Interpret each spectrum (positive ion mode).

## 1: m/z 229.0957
107.060 3
108.067 4
109.075 4 C6H9N2+ (loss of C7H4O2)
121.075 100 C7H9N2+ (loss of C6H4O2)
122.081 13
135.091 7
150.078 6
163.087 7 C9H11N2O+ (loss of C4H2O)
169.079 36
170.082 5
183.094 3
211.090 18
212.093 4
229.099 8
-> Best ion formula, uncertain: C13H13N2O2+. Estimated probability 0.63. Eluted at 98 s.

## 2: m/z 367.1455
118.065 19 C8H8N+
130.065 51 C9H8N+
132.080 24 C9H10N+
144.080 65 C10H10N+
146.059 100 C9H8NO+
156.080 33 C11H10N+
170.060 18 C11H8NO+ (loss of C6H15NO6)
175.035 19 C5H7N2O5+ (loss of C12H16O2)
188.070 98 C11H10NO2+ (loss of C6H13NO5)
218.067 28
229.097 53 C13H13N2O2+ (loss of C4H10O5)
236.032 32
276.125 17 C15H18NO4+ (loss of C2H5NO3)
332.114 25 C17H18NO6+ (loss of H2O + NH3)
-> [M+H]+ of C17H22N2O7; best candidate, uncertain: 1-beta-D-Glucopyranosyl-L-tryptophan, NC(Cc1cn(C2OC(CO)C(O)C(O)C2O)c2ccccc12)C(=O)O. Estimated probability 0.69. Eluted at 100 s.
Ranked candidates for C17H22N2O7 [M+H]+: 0.69 1-beta-D-Glucopyranosyl-L-tryptophan, NC(Cc1cn(C2OC(CO)C(O)C(O)C2O)c2ccccc12)C(=O)O; 0.09 Tryptophan 2-C-mannoside, NC(Cc1c(C2OC(CO)C(O)C(O)C2O)[nH]c2ccccc12)C(=O)O; 0.22 something else

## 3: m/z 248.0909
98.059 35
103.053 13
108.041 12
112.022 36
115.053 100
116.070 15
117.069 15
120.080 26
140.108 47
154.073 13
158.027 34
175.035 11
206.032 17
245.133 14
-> Formula candidates: C10H18NO4S+, score 0.12. Small ions: 116.070 C5H10NO2+. Eluted at 112 s.

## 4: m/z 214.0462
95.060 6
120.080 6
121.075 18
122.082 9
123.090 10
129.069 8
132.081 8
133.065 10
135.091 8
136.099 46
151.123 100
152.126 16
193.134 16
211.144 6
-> Ion formula C10H9NNaO3+; adduct and structure open. This ion alone may not settle the call. Much of the strong signal is not assigned to this ion. Eluted at 113 s.

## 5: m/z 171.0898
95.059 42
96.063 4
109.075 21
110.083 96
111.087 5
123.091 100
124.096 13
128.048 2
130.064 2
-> Formula candidates: C11H11N2+, score 0.89. Top candidate: [M+H]+ of C11H10N2. Eluted at 115 s.

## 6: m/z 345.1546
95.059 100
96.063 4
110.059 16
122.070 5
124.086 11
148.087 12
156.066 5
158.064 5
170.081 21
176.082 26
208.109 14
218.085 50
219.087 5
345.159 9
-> Formula candidates: C17H21N4O4+, score 0.17. Eluted at 119 s.

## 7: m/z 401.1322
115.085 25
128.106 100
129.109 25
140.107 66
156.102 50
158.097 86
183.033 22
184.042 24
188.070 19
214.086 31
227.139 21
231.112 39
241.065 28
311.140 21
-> Small ions: 115.085 C5H11N2O+. Eluted at 233 s.

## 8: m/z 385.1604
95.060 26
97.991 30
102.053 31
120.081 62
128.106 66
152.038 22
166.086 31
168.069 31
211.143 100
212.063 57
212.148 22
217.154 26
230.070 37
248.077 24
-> Small ions: 102.053 C4H8NO2+. Eluted at 235 s.

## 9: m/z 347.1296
95.059 5 C5H7N2+
128.081 4 C5H10N3O+
128.106 100 C7H14NO+
129.110 8
132.101 39 C6H14NO2+
133.104 2
137.023 5 C7H5O3+
156.101 11 C8H14NO2+ (loss of C8H5N3O3)
174.112 19
211.119 6 C9H15N4O2+ (loss of C7H4O3)
-> Likely formula C16H18N4O5 ([M+H]+, ion C16H19N4O5+). This scan alone may not settle the call. Estimated probability 0.75. Eluted at 235 s.
Ranked candidates for C16H18N4O5 [M+H]+: 0.22 CC1OC(c2cccc(O)c2O)=NC1C(=O)N(O)CCc1c[nH]cn1; 0.16 OPV, CC1ON(CCc2cnc[nH]2)C(=O)C1NC(=O)c1cccc(O)c1O; 0.62 something else

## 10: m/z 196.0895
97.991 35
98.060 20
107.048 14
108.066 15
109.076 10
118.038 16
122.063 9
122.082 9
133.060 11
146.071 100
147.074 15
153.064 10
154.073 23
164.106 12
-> Unassigned. Eluted at 237 s.

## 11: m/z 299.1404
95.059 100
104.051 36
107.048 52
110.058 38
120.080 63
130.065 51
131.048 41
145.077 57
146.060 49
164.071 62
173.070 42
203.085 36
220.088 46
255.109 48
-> Formula candidates: C14H23N2O3S+, score 0.25. Eluted at 242 s.

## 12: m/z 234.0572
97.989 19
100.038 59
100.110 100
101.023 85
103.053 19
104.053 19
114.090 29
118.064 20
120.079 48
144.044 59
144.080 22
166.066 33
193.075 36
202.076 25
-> No annotation. Eluted at 245 s.

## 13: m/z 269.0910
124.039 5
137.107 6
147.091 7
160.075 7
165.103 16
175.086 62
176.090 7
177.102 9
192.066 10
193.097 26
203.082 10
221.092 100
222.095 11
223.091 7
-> Formula candidates: C15H13N2O3+, score 0.63. Under C15H13N2O3+: peaks explained: 203.082 C11H11N2O2+, 192.066 C10H10NO3+, 160.075 C10H10NO+, 124.039 C6H6NO2+. Eluted at 248 s.

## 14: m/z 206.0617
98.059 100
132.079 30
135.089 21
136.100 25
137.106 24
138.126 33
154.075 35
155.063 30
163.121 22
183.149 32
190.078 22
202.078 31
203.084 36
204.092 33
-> No annotation. Eluted at 249 s.

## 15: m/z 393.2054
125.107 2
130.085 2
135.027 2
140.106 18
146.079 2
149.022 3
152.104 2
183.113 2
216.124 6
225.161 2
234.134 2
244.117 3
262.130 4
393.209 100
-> Small ions: 146.079 C6H12NO3+, 125.107 C7H13N2+. Eluted at 249 s.

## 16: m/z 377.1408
95.059 30 C5H7N2+
100.038 100 C4H6NO2+
104.051 32
123.053 27 C6H7N2O+
137.022 28 C7H5O3+
146.028 33
148.043 38
151.050 56 C7H7N2O2+
169.061 69 C7H9N2O3+
228.080 48
237.088 32
243.087 56
331.126 40
375.158 42
-> [M+H]+ of C17H20N4O6; best candidate, uncertain: Riboflavin, Cc1cc2nc3c(=O)[nH]c(=O)nc-3n(CC(O)C(O)C(O)CO)c2cc1C. This scan alone may not settle the call. Estimated probability 0.51. Eluted at 250 s.
Ranked candidates for C17H20N4O6 [M+H]+: 0.51 Riboflavin, Cc1cc2nc3c(=O)[nH]c(=O)nc-3n(CC(O)C(O)C(O)CO)c2cc1C; 0.07 Cc1ccc2c(nc3c(=O)[nH]c(=O)nc-3n2CC(O)C(O)C(O)CO)c1C; 0.42 something else

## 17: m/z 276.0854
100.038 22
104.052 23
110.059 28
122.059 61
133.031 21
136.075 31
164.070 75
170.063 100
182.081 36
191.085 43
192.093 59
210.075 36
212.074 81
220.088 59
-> Formula candidates: C11H18NO5S+, score 0.10. Eluted at 253 s.

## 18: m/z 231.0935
107.060 3
109.075 35 C6H9N2+ (loss of C7H6S)
121.075 9 C7H9N2+ (loss of C6H6S)
122.083 16
123.090 10 C7H11N2+ (loss of C6H4S)
135.091 100 C8H11N2+ (loss of C5H4S)
136.096 8
170.088 8
174.092 2
183.095 32
184.099 4
-> Best ion formula, uncertain: C13H15N2S+. Estimated probability 0.51. Eluted at 255 s.

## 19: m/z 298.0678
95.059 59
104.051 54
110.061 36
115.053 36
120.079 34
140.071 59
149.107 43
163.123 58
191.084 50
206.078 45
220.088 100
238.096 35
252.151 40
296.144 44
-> Not annotated. Eluted at 255 s.

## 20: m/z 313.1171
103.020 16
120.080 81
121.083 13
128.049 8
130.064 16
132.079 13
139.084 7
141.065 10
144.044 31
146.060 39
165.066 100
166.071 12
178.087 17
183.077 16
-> Formula candidates: C17H17N2O4+, score 0.81; C14H21N2O4S+, score 0.16. Top candidate: [M+H]+ of C17H16N2O4. Under C17H17N2O4+: fragment formulas: 178.087 C10H12NO2+, 165.066 C8H9N2O2+, 146.060 C9H8NO+, 144.044 C9H6NO+, 141.065 C6H9N2O2+, 139.084 C7H11N2O+, 132.079 C9H10N+, 130.064 C9H8N+, 128.049 C9H6N+, 120.080 C8H10N+. Eluted at 257 s.

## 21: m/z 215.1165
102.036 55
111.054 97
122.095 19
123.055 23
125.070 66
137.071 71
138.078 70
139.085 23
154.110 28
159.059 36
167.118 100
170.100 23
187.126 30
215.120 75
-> Formula candidates: C13H15N2O+, score 0.70. Top candidate: [M+H]+ of C13H14N2O. Under C13H15N2O+: fragments: 139.085 C7H11N2O+, 137.071 C7H9N2O+, 125.070 C6H9N2O+, 123.055 C6H7N2O+, 122.095 C8H12N+, 111.054 C5H7N2O+. Losses from the precursor: C6H6 to 137.071. Eluted at 260 s.

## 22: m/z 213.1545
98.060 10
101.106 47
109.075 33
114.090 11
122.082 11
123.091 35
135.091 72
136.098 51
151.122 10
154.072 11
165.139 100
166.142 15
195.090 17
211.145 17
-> Small ions: 101.106 C5H13N2+. Eluted at 267 s.

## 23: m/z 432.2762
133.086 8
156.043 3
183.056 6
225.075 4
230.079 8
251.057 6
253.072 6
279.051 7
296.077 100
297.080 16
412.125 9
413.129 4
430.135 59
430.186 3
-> Best ion formula, uncertain: C18H42NO10+. Much of the strong signal is not assigned to this ion. Eluted at 269 s.

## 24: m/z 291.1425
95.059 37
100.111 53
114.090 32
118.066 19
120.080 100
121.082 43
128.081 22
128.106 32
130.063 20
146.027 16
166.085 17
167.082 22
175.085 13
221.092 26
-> Formula candidates: C14H19N4O3+, score 0.24. Small ions: 100.111 C6H14N+. Eluted at 269 s.

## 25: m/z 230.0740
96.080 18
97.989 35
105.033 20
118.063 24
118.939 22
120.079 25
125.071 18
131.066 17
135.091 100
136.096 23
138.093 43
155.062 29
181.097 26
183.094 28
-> No annotation. Eluted at 273 s.

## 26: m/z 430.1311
99.090 3
120.080 3
183.056 5 C11H7N2O+
225.077 3
251.056 6
253.072 7
268.082 2
279.052 5
296.078 100
297.081 12
338.089 3
412.124 8 C19H18N5O6+ (loss of H2O)
427.302 3
430.136 56 precursor
-> [M+H]+ of C19H19N5O7, probably O=c1[nH]c(=O)c2nc(-c3c[nH]c4ccccc34)c(=O)n(CC(O)C(O)C(O)CO)c2[nH]1. Class: Pteridines and derivatives. Estimated probability 0.74. Eluted at 274 s.
Ranked candidates for C19H19N5O7 [M+H]+: 0.74 O=c1[nH]c(=O)c2nc(-c3c[nH]c4ccccc34)c(=O)n(CC(O)C(O)C(O)CO)c2[nH]1; 0.26 something else

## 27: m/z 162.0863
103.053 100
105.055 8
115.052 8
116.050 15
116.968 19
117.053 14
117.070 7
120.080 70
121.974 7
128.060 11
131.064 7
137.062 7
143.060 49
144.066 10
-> Small ions: 117.053 C5H9O3+. Eluted at 280 s.

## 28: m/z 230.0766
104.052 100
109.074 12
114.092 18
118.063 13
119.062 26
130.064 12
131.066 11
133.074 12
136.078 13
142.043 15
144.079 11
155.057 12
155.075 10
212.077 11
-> Formula candidates: C9H16N3S2+, score 0.08. Eluted at 281 s.

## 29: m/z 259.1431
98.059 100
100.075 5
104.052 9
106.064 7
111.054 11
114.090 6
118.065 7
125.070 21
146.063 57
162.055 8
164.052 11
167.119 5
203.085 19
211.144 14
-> Formula candidates: C12H23N2O2S+, score 0.09. Small ions: 167.119 C9H15N2O+. Eluted at 284 s.

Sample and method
Organism or sample type: Photorhabdus or Xenorhabdus
Instrument: impact
Study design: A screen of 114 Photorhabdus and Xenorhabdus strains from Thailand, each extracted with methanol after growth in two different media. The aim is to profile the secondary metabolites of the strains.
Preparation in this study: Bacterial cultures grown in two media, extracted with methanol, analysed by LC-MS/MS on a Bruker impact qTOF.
Extract: methanol
Material: bacterial culture extract
Method: Bruker impact qTOF LC-MS/MS
Title: PhotoXeno Thai screen
Keywords: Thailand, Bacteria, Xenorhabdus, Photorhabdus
